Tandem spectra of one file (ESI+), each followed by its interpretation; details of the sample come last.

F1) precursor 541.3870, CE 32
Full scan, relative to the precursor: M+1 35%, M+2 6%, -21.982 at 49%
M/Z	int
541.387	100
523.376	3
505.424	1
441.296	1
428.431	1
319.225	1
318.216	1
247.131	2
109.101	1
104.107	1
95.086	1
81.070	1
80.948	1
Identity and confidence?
Tentative composition C32H54NaO5+. Eluted at 16.6 min.

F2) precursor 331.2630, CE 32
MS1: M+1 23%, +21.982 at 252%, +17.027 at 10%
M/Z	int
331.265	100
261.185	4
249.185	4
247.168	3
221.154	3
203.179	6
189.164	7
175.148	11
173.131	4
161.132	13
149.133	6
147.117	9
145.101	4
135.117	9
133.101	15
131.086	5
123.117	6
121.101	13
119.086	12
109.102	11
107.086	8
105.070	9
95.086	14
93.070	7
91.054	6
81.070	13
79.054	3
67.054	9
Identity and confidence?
Main product ions: 161.132 C12H17+, 133.101 C10H13+, 121.101 C9H13+, 95.086 C7H11+. A weak lead: FA 22:4;O, C22H36O3, [M+H-H2O]+. Eluted at 16.5 min.

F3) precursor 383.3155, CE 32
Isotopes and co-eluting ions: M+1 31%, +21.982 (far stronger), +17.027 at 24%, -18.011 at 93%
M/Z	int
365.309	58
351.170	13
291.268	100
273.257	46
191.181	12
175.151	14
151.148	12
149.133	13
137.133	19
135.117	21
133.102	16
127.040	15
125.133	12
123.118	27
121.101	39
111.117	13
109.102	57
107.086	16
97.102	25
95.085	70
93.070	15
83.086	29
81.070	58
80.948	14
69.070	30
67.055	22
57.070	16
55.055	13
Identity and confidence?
Assigned ions: 291.268 C20H35O+, 109.102 C8H13+, 95.085 C7H11+, 81.070 C6H9+. A weak lead: MG 20:2, C23H42O4, [M+H]+. Eluted at 16.5 min.

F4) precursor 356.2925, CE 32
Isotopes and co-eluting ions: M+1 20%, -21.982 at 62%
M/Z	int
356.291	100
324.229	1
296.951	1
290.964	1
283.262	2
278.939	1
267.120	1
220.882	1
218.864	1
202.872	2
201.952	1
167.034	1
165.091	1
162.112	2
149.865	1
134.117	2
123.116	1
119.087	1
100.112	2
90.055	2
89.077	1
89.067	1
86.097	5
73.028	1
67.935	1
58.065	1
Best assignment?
Ion formula C22H39NNaO+; adduct and structure open. This ion alone may not settle the call. Eluted at 16.6 min.

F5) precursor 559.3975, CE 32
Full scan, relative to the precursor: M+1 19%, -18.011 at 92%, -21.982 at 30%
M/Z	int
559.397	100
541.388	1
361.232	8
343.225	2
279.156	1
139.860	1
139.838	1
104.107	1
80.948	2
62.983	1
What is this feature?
Mass differences fit H2O to 541.388. By mass alone: 104.107 C5H14NO+. Eluted at 16.5 min.

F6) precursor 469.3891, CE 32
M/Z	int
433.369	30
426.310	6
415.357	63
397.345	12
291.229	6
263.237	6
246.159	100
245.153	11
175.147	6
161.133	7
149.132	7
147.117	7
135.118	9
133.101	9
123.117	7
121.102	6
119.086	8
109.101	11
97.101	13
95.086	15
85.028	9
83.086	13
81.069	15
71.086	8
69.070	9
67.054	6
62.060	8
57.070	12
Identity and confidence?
Mass differences fit 2 H2O to 433.369, 3 H2O to 415.357. By mass alone: 133.101 C10H13+, 109.101 C8H13+, 97.101 C7H13+, 95.086 C7H11+, 83.086 C6H11+, 81.069 C6H9+, 69.070 C5H9+, 57.070 C4H9+. The spectrum may be mixed. Eluted at 16.6 min.

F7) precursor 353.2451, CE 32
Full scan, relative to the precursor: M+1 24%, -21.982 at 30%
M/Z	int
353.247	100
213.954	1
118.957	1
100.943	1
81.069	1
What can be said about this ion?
Ion formula C22H34NaO2+; adduct and structure open. This ion alone may not settle the call. Eluted at 16.6 min.

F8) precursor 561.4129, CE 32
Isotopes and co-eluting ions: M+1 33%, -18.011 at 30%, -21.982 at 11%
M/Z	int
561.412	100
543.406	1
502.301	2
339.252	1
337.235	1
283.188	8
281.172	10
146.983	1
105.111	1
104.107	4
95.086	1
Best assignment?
Tentative composition C32H58NaO6+. A better scan would help confirm this. Eluted at 16.5 min.

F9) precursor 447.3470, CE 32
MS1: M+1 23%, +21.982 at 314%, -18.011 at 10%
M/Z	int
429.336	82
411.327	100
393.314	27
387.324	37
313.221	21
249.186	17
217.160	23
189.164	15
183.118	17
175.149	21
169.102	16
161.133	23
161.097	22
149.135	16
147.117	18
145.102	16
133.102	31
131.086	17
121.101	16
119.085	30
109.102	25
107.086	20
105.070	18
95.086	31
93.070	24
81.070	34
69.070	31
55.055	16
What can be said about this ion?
Mass differences fit H2O to 429.336, 2 H2O to 411.327. By mass alone: 161.133 C12H17+, 119.085 C9H11+, 109.102 C8H13+, 107.086 C8H11+, 95.086 C7H11+, 93.070 C7H9+, 81.070 C6H9+, 69.070 C5H9+. Eluted at 16.6 min.

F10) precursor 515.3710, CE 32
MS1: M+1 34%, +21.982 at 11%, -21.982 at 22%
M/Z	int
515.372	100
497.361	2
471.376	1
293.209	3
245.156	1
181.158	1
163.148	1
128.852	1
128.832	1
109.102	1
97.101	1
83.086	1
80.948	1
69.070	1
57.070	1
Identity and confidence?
Assigned ions: 497.361 C30H50NaO4+, 293.209 C16H30NaO3+. Tentative composition C30H52NaO5+. Eluted at 16.5 min.

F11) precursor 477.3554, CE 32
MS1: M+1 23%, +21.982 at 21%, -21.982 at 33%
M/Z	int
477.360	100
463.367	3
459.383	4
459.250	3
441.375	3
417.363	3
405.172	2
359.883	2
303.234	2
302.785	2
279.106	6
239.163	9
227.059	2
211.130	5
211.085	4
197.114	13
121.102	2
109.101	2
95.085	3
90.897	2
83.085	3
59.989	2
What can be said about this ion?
By mass alone: 121.102 C9H13+, 109.101 C8H13+, 95.085 C7H11+, 83.085 C6H11+. Eluted at 16.5 min.

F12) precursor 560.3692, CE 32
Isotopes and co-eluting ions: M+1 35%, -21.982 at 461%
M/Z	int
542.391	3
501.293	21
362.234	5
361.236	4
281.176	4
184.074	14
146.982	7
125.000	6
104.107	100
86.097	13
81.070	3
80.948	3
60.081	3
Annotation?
Likely the lipid LPC 19:0 (C27H56NO7P, [M+Na]+). Eluted at 16.5 min.

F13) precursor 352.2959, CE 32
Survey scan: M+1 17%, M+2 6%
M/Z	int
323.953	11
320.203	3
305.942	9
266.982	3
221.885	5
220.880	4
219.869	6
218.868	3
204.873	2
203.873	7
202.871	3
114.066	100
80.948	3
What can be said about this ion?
Tentative composition C20H38N3O2+. Eluted at 16.5 min.

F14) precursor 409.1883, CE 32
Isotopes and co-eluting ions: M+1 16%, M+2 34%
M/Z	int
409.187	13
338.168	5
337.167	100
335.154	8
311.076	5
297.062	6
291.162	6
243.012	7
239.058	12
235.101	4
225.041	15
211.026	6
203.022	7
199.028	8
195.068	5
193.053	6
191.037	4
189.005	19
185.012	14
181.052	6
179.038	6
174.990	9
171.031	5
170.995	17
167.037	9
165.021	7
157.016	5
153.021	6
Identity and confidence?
Reads as metal adduct ion. Eluted at 16.5 min.

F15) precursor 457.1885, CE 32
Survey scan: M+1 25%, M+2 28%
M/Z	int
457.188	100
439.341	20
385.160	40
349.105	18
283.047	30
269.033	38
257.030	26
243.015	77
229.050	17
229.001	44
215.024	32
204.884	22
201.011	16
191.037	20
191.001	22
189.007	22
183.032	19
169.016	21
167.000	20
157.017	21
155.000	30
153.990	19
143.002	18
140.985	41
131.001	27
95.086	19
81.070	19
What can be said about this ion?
By mass alone: 95.086 C7H11+, 81.070 C6H9+. Eluted at 16.5 min.

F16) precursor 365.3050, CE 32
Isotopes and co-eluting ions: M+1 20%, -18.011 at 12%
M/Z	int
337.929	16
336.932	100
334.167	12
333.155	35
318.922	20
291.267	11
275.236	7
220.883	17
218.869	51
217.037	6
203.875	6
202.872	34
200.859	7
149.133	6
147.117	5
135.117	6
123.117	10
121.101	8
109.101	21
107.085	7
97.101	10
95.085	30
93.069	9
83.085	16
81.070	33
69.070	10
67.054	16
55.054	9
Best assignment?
By mass alone: 123.117 C9H15+, 95.085 C7H11+, 93.069 C7H9+, 83.085 C6H11+, 81.070 C6H9+, 69.070 C5H9+, 67.054 C5H7+, 55.054 C4H7+. Eluted at 16.5 min.

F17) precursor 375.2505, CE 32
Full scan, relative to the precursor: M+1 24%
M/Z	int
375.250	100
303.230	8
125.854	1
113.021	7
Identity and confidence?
Assigned ions: 303.230 C18H32NaO2+, 113.021 C3H6NaO3+. A weak lead: FA 18:2 ester of lactic acid, C21H36O4, [M+Na]+. Eluted at 16.5 min.

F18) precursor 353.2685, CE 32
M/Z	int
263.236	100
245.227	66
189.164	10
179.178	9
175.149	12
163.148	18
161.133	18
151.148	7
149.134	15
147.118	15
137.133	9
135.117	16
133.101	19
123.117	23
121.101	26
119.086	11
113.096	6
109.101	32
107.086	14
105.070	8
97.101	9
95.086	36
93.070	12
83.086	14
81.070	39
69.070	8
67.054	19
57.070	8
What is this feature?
By mass alone: 163.148 C12H19+, 133.101 C10H13+, 123.117 C9H15+, 121.101 C9H13+, 109.101 C8H13+, 95.086 C7H11+, 81.070 C6H9+, 67.054 C5H7+. The spectrum may be mixed. Eluted at 16.5 min.

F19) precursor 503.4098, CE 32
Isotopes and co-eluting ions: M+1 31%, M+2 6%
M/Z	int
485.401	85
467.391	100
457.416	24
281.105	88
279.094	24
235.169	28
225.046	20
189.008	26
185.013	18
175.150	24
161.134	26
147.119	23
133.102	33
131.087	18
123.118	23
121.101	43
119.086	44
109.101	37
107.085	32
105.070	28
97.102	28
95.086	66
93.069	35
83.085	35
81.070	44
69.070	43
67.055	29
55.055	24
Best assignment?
By mass alone: 133.102 C10H13+, 121.101 C9H13+, 119.086 C9H11+, 109.101 C8H13+, 95.086 C7H11+, 83.085 C6H11+, 81.070 C6H9+, 69.070 C5H9+. Eluted at 16.6 min.

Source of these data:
Species: Homo sapiens
Mass spectrometer: Thermo Q Exactive HF-X Orbitrap
Preparation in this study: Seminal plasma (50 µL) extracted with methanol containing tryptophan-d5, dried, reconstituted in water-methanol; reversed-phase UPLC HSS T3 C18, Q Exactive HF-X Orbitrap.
Material: NIST SRM 1950 blood plasma
Run type: standard
This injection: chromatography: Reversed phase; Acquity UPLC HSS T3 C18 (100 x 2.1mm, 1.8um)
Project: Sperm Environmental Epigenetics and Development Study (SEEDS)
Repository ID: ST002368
